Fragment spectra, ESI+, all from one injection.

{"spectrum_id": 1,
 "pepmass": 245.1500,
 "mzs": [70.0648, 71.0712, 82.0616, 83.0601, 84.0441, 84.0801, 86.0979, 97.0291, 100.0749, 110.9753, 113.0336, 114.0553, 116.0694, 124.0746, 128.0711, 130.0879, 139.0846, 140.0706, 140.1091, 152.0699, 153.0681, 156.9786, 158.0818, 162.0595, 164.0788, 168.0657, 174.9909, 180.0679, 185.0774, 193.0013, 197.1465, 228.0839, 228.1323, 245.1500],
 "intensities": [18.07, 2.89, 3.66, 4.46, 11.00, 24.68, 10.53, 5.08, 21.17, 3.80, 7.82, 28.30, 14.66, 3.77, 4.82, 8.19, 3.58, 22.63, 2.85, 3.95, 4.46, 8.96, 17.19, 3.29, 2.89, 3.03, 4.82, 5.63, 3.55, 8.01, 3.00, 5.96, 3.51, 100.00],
 "ion": ["C4H8N+", "", "", "C4H7N2+", "C4H6NO+", "C5H10N+", "", "C5H5O2+", "C5H10NO+", "", "C4H5N2O2+", "C5H8NO2+", "", "", "C6H10NO2+", "", "", "C7H10NO2+", "", "C8H10NO2+", "", "", "C7H12NO3+", "", "", "C8H10NO3+", "", "", "", "", "", "", "", "C11H21N2O4+ (precursor)"]}
Annotation: C11H21N2O4+; most likely C11H21N2O4 as [M]+. No structure assigned. (p = 0.85). Observed at 0.3 min.
Ranked candidates for C11H21N2O4 [M]+: C[N+](C)(C)C(CO)C(=O)N1CCCC1C(=O)O (in silico) (18%) | not listed (82%)

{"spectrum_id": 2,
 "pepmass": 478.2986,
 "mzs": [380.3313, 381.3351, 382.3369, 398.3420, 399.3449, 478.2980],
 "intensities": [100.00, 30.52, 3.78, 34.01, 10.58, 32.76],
 "ion": ["C27H42N+", "", "", "C27H44NO+", "", "C27H44NO4S+ (precursor)"]}
Annotation: Ion formula probably C27H44NO4S+. Likely class: Steroids and steroid derivatives. (p = 0.63). Observed at 4.4 min.

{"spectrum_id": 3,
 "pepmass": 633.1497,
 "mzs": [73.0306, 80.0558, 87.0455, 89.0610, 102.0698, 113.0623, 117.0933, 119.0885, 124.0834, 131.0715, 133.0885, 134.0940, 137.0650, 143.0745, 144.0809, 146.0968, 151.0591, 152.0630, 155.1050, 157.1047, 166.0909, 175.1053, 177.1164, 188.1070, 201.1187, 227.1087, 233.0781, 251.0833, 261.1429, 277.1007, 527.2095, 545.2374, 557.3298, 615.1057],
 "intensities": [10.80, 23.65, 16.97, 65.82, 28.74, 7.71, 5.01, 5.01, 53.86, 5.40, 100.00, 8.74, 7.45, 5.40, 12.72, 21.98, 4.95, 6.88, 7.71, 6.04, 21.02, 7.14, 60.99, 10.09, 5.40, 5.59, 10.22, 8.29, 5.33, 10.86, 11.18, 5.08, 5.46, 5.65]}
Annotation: By mass alone: 146.0968 C10H12N+, 144.0809 C10H10N+. No confident formula. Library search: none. Observed at 4.8 min.

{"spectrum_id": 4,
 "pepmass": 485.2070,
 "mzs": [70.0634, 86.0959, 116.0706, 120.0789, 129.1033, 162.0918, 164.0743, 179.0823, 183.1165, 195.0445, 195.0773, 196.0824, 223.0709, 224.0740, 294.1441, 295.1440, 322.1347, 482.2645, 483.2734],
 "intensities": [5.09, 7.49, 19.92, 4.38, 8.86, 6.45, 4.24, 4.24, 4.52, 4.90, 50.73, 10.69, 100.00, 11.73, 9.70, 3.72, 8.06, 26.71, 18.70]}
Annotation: By mass alone: 116.0706 C5H10NO2+, 86.0959 C5H12N+. No confident formula. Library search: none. Observed at 3.1 min.

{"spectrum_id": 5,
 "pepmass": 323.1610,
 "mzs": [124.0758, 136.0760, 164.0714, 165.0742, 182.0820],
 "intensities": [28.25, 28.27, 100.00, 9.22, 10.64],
 "ion": ["C7H10NO+", "C8H10NO+", "C9H10NO2+", "", "C9H12NO3+"]}
Annotation: Ion formula probably C16H23N2O5+. (p = 0.51). Observed at 3.2 min.

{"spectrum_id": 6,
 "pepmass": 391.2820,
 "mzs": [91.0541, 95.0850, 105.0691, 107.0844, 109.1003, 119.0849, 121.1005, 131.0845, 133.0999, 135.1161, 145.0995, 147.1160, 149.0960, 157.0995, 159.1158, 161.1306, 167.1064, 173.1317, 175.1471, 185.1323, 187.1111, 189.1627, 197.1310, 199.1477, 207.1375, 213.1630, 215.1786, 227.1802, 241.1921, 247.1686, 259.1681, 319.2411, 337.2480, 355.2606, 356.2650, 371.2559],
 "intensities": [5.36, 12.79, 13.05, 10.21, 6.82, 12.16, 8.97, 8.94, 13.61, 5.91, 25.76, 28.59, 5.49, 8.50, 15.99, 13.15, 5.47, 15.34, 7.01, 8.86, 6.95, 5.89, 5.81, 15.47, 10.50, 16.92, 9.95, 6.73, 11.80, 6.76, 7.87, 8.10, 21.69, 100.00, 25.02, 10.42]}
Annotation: Precursor loses 2 H2O to 355.2606. By mass alone: 173.1317 C13H17+, 149.0960 C10H13O+, 135.1161 C10H15+, 121.1005 C9H13+, 119.0849 C9H11+, 95.0850 C7H11+, 91.0541 C7H7+. Formula candidates: C19H39N2O6+ (56% of fragment height). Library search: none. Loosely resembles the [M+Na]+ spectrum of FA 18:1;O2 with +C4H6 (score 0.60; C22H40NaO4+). Observed at 4.6 min.

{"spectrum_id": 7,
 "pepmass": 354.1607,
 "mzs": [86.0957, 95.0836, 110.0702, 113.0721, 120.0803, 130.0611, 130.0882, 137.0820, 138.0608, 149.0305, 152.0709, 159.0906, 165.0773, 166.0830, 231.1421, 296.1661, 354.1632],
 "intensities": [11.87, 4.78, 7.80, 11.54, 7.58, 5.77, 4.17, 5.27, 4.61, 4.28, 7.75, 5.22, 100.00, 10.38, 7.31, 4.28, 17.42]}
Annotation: By mass alone: 152.0709 C8H10NO2+, 137.0820 C6H9N4+, 120.0803 C8H10N+, 86.0957 C5H12N+. No confident formula. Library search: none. Observed at 3.0 min.

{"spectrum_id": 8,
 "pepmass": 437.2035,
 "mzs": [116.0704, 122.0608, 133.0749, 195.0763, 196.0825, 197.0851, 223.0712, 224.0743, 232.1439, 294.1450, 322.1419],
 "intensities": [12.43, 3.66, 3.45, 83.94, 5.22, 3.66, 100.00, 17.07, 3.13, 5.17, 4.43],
 "ion": ["C5H10NO2+", "", "", "C9H11N2O3+", "", "", "C10H11N2O4+", "", "", "C14H20N3O4+", ""]}
Annotation: Ion formula probably C20H29N4O7+. (p = 0.58). Observed at 2.5 min.

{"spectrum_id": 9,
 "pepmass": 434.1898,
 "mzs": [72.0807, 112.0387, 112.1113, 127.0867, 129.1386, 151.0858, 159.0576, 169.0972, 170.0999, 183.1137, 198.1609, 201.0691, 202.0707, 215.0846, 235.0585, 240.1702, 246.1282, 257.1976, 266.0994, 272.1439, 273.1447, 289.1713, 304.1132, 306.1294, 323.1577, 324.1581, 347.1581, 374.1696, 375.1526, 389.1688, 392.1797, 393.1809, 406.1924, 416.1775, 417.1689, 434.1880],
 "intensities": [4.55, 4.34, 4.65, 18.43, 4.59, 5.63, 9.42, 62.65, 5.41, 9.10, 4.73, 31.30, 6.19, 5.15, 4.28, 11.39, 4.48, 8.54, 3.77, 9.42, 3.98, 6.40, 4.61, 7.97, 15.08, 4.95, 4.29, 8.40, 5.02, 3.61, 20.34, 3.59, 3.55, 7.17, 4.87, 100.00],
 "ion": ["C4H10N+", "C5H6NO2+", "C7H14N+", "C6H11N2O+", "C7H17N2+", "C8H11N2O+", "", "C8H13N2O2+", "", "C9H15N2O2+", "C10H20N3O+", "", "", "", "", "C12H22N3O2+", "", "C12H25N4O2+", "C9H20N3O2S2+", "", "", "", "", "C12H24N3O2S2+", "C12H27N4O2S2+", "", "", "", "C15H27N4O3S2+", "C16H29N4O3S2+", "", "", "C16H32N5O3S2+", "C17H30N5O3S2+", "", "C17H32N5O4S2+ (precursor)"]}
Annotation: C17H32N5O4S2+; most likely C17H31N5O4S2 as [M+H]+. No structure assigned. A better scan would help confirm this. (p = 0.80). Observed at 0.4 min.

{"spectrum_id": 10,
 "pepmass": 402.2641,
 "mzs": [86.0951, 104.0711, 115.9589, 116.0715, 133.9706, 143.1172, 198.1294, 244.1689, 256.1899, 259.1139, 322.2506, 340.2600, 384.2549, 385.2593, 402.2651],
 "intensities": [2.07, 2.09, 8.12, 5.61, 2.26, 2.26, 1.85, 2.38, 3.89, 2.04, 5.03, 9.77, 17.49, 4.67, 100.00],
 "ion": ["", "C4H10NO2+", "", "C5H10NO2+", "", "", "", "C16H22NO+", "C14H26NO3+", "", "C20H34O3+•", "", "C24H34NO3+", "", "C24H36NO4+ (precursor)"]}
Annotation: Ion formula probably C24H36NO4+. A better scan would help confirm this. (p = 0.81). Observed at 3.5 min.
Ranked candidates for C24H35NO4 [M+H]+: Aspochalasin M, CC1=CC2C=C(C)C(C)C3C(CC(C)C)NC(=O)C23C(=O)CCC(O)C(=O)CC1 (9%) | Aspergillin PZ, CC1=CC2C3C(CC(=O)C24C(=O)NC(CC(C)C)C4C1C)C1OC3(C)CCC1O (6%) | Aspochalasin D, CC1=CC2C=C(C)C(C)C3C(CC(C)C)N=C(O)C23C(=O)C=CC(O)C(O)CC1 (4%) | not listed (81%)

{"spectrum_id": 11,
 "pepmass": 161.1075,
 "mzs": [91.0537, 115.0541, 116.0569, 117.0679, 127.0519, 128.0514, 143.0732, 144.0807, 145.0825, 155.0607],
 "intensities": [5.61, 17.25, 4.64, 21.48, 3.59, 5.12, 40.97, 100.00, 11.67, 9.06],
 "ion": ["C7H7+", "C9H7+", "", "", "", "", "C10H9N+•", "C10H10N+", "", ""]}
Annotation: Likely Tryptamine, NCCc1c[nH]c2ccccc12 (C10H12N2, [M+H]+). Likely class: Indoles and derivatives. (p = 0.83). Observed at 1.1 min.
Ranked candidates for C10H12N2 [M+H]+: Tryptamine, NCCc1c[nH]c2ccccc12 (83%) | not listed (17%)

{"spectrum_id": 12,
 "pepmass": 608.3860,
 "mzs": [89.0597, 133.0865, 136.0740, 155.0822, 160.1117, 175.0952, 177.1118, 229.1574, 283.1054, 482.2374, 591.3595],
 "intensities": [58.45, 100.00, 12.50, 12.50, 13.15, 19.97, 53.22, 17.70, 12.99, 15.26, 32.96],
 "ion": ["C4H9O2+ (*CCOCCO)", "C6H13O3+ (*CCOCCOCCO)", "", "", "C11H14N+", "", "C8H17O4+ (*CCOCCOCCOCCO)", "", "C13H17NO6+•", "", "C26H55O14+"]}
Annotation: Likely HO-PEG13-OH, OCCOCCOCCOCCOCCOCCOCCOCCOCCOCCOCCOCCOCCO (C26H54O14, [M+NH4]+). Likely class: Organooxygen compounds. (p = 0.72). Observed at 3.4 min.
Ranked candidates for C26H54O14 [M+NH4]+: HO-PEG13-OH, OCCOCCOCCOCCOCCOCCOCCOCCOCCOCCOCCOCCOCCO (72%) | not listed (28%)

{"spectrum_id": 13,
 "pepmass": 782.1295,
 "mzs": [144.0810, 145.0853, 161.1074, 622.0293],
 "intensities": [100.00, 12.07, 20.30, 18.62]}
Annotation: By mass alone: 161.1074 C10H13N2+, 144.0810 C10H10N+. No confident formula. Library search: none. Observed at 1.2 min.

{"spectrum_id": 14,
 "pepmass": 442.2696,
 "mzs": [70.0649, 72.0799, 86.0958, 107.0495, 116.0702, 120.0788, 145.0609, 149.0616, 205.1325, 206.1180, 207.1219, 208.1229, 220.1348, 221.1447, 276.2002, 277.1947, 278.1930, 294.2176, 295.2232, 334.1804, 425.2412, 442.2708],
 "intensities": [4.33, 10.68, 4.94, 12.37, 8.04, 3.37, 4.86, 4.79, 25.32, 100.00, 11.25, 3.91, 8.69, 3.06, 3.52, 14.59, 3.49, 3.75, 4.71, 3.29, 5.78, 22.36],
 "ion": ["C4H8N+", "C4H10N+", "C5H12N+", "C7H7O+", "C5H10NO2+", "", "C5H9N2O3+", "", "", "C12H16NO2+", "", "", "", "", "", "C21H25+", "", "", "", "", "", "C25H36N3O4+ (precursor)"]}
Annotation: C25H36N3O4+; most likely C25H35N3O4 as [M+H]+. No structure assigned. Likely class: Phenols. (p = 0.84). Observed at 3.1 min.
Ranked candidates for C25H35N3O4 [M+H]+: NCCCCN(CCCNC(=O)CCc1ccc(O)cc1)C(=O)CCc1ccc(O)cc1 (in silico) (11%) | O=C(CCc1ccc(O)cc1)NCCCCNCCCNC(=O)CCc1ccc(O)cc1 (in silico) (5%) | not listed (84%)

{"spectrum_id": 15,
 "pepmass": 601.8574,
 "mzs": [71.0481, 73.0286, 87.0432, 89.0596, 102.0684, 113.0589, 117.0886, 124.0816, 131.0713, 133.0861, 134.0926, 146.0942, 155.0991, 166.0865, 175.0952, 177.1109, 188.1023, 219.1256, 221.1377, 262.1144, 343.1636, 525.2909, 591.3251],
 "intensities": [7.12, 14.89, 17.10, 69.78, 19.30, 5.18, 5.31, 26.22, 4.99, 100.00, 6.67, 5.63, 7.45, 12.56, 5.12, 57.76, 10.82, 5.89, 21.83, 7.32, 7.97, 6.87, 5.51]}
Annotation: By mass alone: 133.0861 C6H13O3+, 89.0596 C4H9O2+, 73.0286 C3H5O2+. No confident formula. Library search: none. Observed at 4.1 min.

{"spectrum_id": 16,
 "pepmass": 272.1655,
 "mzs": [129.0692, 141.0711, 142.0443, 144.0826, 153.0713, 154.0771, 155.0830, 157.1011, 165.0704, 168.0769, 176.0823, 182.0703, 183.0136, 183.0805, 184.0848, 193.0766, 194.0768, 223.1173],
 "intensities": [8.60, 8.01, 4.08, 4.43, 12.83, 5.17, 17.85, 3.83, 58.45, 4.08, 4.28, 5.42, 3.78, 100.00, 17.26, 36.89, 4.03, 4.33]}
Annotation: Composition C17H22NO2+; not identified further. Much of the strong signal is not assigned to this ion. Observed at 3.5 min.

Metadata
Sample origin: Acinonyx jubatus
Acquired on: maXis
Preparation in this study: Dried stool extracted with 50% methanol, homogenized, centrifuged; UHPLC Kinetex C18 with water/acetonitrile 0.1% formic acid gradient; maXis Q-TOF, positive ESI, data-dependent MS/MS.
Treatment: Special Beef diet
Material: feces
Health: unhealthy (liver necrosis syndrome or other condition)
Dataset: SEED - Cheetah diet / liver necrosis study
